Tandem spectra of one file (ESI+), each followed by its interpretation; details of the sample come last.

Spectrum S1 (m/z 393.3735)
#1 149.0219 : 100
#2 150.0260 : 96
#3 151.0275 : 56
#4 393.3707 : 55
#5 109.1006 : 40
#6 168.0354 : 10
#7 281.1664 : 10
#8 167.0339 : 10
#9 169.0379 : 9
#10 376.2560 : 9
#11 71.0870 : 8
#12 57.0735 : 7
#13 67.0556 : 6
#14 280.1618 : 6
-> Composition C26H49O2+; not identified further. This ion alone may not settle the call. tR 4.6 min.

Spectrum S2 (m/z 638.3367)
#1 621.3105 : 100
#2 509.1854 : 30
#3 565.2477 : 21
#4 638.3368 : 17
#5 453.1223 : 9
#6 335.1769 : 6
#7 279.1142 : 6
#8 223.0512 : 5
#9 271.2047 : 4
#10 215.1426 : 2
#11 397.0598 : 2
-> Ion formula probably C33H54NO7P2+. (p = 0.59). tR 4.7 min.
Ranked candidates for C33H50O7P2 [M+NH4]+: CC(C)(C)c1ccc(OP2OCC3(CO2)COP(=O)(Oc2ccc(C(C)(C)C)cc2C(C)(C)C)OC3)c(C(C)(C)C)c1, p=39%; something else, p=61%
Annotated peaks: 223.0512: C11H12O3P+; 271.2047: C19H27O+; 453.1223: C21H27O7P2+; 509.1854: C25H35O7P2+; 565.2477: C29H43O7P2+ loss of C4H11N; 621.3105: C33H51O7P2+ loss of NH3; 638.3368: precursor

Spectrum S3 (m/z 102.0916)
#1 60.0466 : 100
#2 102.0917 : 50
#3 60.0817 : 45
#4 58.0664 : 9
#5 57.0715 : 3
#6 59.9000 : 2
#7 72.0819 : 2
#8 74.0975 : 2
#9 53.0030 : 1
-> Ion formula probably C5H12NO+. tR 4.7 min.

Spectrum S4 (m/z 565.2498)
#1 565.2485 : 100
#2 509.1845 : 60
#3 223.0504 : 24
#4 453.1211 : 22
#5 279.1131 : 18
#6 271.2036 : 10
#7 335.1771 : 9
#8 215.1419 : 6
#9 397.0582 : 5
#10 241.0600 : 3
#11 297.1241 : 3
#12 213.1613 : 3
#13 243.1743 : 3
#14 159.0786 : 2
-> Ion formula probably C29H43O7P2+. (p = 0.58). tR 4.7 min.
Annotated peaks: 215.1419: C15H19O+; 243.1743: C17H23O+; 271.2036: C19H27O+; 297.1241: C15H22O4P+; 397.0582: C17H19O7P2+; 453.1211: C21H27O7P2+; 509.1845: C25H35O7P2+ loss of C4H8; 565.2485: precursor

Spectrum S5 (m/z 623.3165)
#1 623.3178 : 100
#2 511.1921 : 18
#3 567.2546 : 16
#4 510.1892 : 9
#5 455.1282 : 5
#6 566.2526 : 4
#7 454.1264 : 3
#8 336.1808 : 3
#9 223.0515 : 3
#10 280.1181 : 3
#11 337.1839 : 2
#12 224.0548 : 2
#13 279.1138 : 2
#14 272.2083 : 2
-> Ion formula probably C33H51O7P2+. What was isolated is the M+2 isotope of that ion. tR 4.7 min.

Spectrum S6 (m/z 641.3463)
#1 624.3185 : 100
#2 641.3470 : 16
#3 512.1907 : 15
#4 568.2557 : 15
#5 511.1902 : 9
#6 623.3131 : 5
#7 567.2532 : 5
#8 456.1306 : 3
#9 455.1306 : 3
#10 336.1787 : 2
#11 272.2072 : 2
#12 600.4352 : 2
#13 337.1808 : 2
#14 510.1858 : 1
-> Losses from the precursor: NH3 to 624.3185. No formula scored well. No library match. tR 4.7 min.

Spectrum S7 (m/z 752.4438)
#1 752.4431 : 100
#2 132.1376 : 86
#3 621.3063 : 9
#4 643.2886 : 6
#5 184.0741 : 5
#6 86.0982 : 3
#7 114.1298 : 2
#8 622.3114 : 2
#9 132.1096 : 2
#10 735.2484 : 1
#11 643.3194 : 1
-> Small ions: 132.1376 C7H18NO+. Formula candidates: C36H66NO15+, score 0.25. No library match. tR 4.8 min.

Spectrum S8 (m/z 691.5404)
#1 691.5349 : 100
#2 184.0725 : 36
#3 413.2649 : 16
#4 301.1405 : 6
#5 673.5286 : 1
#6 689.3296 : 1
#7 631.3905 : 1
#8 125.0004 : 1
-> Probably SM 32:1;O3, C37H75N2O7P, as [M+H]+. This scan alone may not settle the call. (p = 0.78). tR 4.9 min.
Annotated peaks: 184.0725: C5H15NO4P+; 413.2649: C19H42O7P+; 691.5349: precursor

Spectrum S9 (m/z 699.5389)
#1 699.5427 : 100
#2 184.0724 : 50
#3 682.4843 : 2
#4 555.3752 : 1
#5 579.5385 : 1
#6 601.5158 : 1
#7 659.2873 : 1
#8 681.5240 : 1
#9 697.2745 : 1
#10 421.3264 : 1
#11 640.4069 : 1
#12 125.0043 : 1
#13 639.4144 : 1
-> Ion C39H76N2O6P+, likely [M+H]+ of C39H75N2O6P; structure open. Likely class: Sphingolipids. (p = 0.86). tR 4.9 min.
Annotated peaks: 184.0724: C5H15NO4P+; 699.5427: precursor

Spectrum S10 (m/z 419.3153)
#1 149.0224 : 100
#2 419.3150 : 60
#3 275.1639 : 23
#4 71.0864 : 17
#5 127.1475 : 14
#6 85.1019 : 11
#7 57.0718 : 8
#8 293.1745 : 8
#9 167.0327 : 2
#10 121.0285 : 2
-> [M+H]+ of C26H42O4; probably Diisononyl phthalate, CC(C)CCCCCCOC(=O)c1ccccc1C(=O)OCCCCCCC(C)C or a near isomer. Likely class: Benzene and substituted derivatives. (p = 0.76). tR 5.0 min.
Ranked candidates for C26H42O4 [M+H]+: Diisononyl phthalate, CC(C)CCCCCCOC(=O)c1ccccc1C(=O)OCCCCCCC(C)C, p=76%; Bis(3,5,5-trimethylhexyl) phthalate, CC(CCOC(=O)c1ccccc1C(=O)OCCC(C)CC(C)(C)C)CC(C)(C)C, p=8%; something else, p=16%
Annotated peaks: 71.0864: C5H11+; 85.1019: C6H13+; 127.1475: C9H19+; 149.0224: C8H5O3+; 275.1639: C17H23O3+; 293.1745: C17H25O4+; 419.3150: precursor

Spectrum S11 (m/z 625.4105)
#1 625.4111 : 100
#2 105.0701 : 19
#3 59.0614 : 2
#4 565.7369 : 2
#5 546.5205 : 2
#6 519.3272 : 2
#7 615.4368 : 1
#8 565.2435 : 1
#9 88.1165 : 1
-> Small ions: 105.0701 C8H9+, 59.0614 C2H7N2+. No formula scored well. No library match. tR 5.0 min.

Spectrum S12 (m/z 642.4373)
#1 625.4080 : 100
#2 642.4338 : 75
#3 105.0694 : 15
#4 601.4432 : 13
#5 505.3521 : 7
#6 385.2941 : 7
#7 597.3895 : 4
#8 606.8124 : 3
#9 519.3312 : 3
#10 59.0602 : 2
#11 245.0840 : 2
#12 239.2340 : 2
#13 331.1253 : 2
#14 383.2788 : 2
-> Ion formula probably C38H60NO7+. (p = 0.51). tR 5.0 min.
Ranked candidates for C38H56O7 [M+NH4]+: CCCCCCCCCCCCCCCC(=O)OCC(O)C1OC(c2ccc(C)cc2)OC2COC(c3ccc(C)cc3)OC21 (in silico), p=10%; something else, p=90%
Annotated peaks: 105.0694: C8H9+; 385.2941: C22H41O5+; 505.3521: C30H49O6+; 625.4080: C38H57O7+ loss of NH3; 642.4338: precursor

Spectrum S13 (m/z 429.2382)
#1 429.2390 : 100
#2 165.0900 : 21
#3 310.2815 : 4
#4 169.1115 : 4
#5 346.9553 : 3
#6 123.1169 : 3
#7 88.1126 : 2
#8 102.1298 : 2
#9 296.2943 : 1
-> Small ions: 123.1169 C9H15+, 88.1126 C5H14N+. No formula scored well. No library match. tR 5.0 min.

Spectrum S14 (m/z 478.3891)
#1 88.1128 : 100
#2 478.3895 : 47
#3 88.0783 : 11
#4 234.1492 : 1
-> Ion formula probably C29H52NO4+. Likely class: Steroids and steroid derivatives. (p = 0.87). tR 5.0 min.
Annotated peaks: 88.1128: C5H14N+; 478.3895: precursor

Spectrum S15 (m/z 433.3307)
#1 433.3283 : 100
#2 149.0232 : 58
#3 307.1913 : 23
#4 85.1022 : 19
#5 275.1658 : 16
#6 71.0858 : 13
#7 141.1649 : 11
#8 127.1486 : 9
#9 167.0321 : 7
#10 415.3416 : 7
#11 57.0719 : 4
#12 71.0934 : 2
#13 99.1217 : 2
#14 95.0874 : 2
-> Ion formula probably C27H45O4+. The call may need more than this one scan. (p = 0.83). tR 5.1 min.
Annotated peaks: 71.0858: C5H11+; 127.1486: C9H19+; 149.0232: C8H5O3+; 307.1913: C18H27O4+; 433.3283: precursor

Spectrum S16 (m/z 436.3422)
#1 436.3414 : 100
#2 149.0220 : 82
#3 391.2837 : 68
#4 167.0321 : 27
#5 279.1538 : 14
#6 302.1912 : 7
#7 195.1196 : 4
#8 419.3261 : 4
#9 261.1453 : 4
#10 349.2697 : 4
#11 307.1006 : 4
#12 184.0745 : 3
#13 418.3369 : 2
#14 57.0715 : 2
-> Ion formula probably C26H46NO4+. Likely class: Benzene and substituted derivatives. This scan alone may not settle the call. (p = 0.77). tR 5.1 min.
Annotated peaks: 149.0220: C8H5O3+; 184.0745: C12H10NO+; 391.2837: C24H39O4+ loss of C2H7N; 436.3414: precursor

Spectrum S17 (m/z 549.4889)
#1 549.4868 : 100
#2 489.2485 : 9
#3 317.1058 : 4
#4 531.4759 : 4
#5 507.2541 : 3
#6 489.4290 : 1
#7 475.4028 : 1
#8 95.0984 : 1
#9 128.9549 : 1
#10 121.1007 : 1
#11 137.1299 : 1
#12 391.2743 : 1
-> Losses from the precursor: H2O to 531.4759. Small ions: 121.1007 C9H13+. No formula scored well. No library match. tR 5.1 min.

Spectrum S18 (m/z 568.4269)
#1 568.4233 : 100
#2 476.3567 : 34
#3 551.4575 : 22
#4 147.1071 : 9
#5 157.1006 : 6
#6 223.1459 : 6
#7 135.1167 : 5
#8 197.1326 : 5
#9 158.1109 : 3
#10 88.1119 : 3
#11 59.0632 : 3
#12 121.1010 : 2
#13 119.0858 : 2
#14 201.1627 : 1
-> Small ions: 157.1006 C12H13+, 135.1167 C10H15+, 121.1010 C9H13+, 119.0858 C9H11+, 88.1119 C5H14N+. No formula scored well. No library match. tR 5.1 min.

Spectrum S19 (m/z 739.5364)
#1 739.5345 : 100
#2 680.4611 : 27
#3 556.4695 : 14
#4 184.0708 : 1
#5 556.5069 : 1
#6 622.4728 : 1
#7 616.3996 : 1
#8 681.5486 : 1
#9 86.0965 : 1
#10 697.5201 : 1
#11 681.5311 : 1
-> Probably SM 34:2;O3, C39H77N2O7P, as [M+Na]+. (p = 0.87). tR 5.1 min.
Annotated peaks: 680.4611: C36H68NNaO7P+ loss of C3H9N; 739.5345: precursor

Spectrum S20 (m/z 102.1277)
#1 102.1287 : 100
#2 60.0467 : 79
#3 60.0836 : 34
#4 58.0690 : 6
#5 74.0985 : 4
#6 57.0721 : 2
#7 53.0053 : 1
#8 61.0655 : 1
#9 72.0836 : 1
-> Ion formula probably C6H16N+. tR 5.2 min.

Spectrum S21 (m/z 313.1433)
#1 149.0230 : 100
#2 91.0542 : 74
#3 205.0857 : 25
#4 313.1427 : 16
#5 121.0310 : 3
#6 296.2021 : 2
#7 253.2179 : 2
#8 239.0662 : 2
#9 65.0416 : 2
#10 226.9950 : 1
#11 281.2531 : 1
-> [M+H]+ of C19H20O4; a weak lead is Benzyl butyl phthalate, CCCCOC(=O)c1ccccc1C(=O)OCc1ccccc1 or something close to it. Likely class: Benzene and substituted derivatives. (p = 0.58). tR 5.2 min.
Ranked candidates for C19H20O4 [M+H]+: Benzyl butyl phthalate, CCCCOC(=O)c1ccccc1C(=O)OCc1ccccc1, p=58%; something else, p=42%
Annotated peaks: 91.0542: C7H7+; 149.0230: C8H5O3+; 205.0857: C12H13O3+; 313.1427: precursor

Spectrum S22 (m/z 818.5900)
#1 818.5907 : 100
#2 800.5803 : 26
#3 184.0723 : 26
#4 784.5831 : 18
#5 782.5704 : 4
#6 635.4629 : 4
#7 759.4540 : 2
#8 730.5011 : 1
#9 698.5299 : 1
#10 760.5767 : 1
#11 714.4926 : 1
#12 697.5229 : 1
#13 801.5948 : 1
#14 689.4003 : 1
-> A weak lead: PC 36:2;O2, C44H84NO10P, [M+H]+. (p = 0.54). tR 5.2 min.
Annotated peaks: 184.0723: C5H15NO4P+; 635.4629: C34H68O8P+; 730.5011: C39H73NO9P+ loss of C5H12O; 782.5704: C44H81NO8P+ loss of 2 H2O; 800.5803: C44H83NO9P+ loss of H2O; 818.5907: precursor

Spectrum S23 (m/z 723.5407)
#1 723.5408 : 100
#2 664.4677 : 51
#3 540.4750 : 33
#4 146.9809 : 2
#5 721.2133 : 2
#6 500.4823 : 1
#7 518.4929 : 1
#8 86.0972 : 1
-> A weak lead: SM 34:2;O2, C39H77N2O6P, [M+Na]+. (p = 0.55). tR 5.3 min.
Annotated peaks: 664.4677: C36H68NNaO6P+ loss of C3H9N; 723.5408: precursor

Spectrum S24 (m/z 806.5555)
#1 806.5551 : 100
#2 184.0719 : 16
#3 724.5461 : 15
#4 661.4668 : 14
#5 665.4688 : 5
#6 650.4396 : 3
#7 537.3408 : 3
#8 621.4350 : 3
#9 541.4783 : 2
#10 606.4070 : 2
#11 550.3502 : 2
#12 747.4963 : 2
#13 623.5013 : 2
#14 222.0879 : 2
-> Ion formula probably C42H81NO11P+. (p = 0.51). tR 5.4 min.
Annotated peaks: 184.0719: C5H15NO4P+; 222.0879: C8H17NO4P+; 541.4783: C33H65O5+; 550.3502: C27H53NO8P+; 650.4396: C33H65NO9P+; 724.5461: C38H79NO9P+ loss of C4H2O2; 806.5551: precursor

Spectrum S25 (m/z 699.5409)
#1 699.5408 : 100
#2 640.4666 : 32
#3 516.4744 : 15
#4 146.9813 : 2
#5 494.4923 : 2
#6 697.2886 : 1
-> Ion C37H77N2NaO6P+, likely [M+Na]+ of C37H77N2O6P; structure open. (p = 0.96). tR 5.5 min.
Annotated peaks: 146.9813: C2H5NaO4P+; 494.4923: C32H64NO2+; 640.4666: C34H68NNaO6P+ loss of C3H9N; 699.5408: precursor

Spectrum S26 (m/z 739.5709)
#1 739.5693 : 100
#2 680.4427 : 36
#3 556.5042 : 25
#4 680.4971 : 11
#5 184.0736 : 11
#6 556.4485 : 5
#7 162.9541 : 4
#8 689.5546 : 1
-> Composition C40H81N2NaO6P+; not identified further. Likely class: Sphingolipids. (p = 0.92). tR 5.6 min.
Annotated peaks: 680.4971: C37H72NNaO6P+ loss of C3H9N; 739.5693: precursor

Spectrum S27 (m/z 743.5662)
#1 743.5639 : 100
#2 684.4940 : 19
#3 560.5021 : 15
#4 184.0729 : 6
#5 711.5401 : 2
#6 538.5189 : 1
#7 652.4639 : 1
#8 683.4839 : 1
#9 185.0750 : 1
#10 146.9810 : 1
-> Losses from the precursor: CH4O to 711.5401, C3H9N to 684.4940. No formula scored well. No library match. tR 5.6 min.

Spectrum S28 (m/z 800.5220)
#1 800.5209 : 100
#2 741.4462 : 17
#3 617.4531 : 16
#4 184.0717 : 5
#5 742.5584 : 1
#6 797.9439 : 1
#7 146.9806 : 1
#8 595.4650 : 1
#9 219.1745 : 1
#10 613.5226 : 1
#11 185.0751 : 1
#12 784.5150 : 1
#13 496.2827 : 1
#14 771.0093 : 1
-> A weak lead: PC 36:6, C44H76NO8P, [M+Na]+. (p = 0.59). tR 5.6 min.
Annotated peaks: 146.9806: C2H5NaO4P+; 219.1745: C15H23O+; 741.4462: C41H67NaO8P+ loss of C3H9N; 800.5209: precursor

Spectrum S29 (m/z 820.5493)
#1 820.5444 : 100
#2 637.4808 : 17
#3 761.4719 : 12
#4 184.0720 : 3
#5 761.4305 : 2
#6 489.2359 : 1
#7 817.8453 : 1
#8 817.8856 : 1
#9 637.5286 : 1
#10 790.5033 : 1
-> Ion C44H80NNaO9P+, likely [M+Na]+ of C44H80NO9P; structure open. This scan alone may not settle the call. (p = 0.77). tR 5.6 min.
Annotated peaks: 489.2359: C25H39NaO6P+; 761.4719: C41H71NaO9P+ loss of C3H9N; 820.5444: precursor

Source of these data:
Organism or sample type: Homo sapiens
Preparation in this study: Serum lipid extraction.
Method: LC-QTOF positive mode
Material: serum
Clinical group: secondary progressive multiple sclerosis
Dataset: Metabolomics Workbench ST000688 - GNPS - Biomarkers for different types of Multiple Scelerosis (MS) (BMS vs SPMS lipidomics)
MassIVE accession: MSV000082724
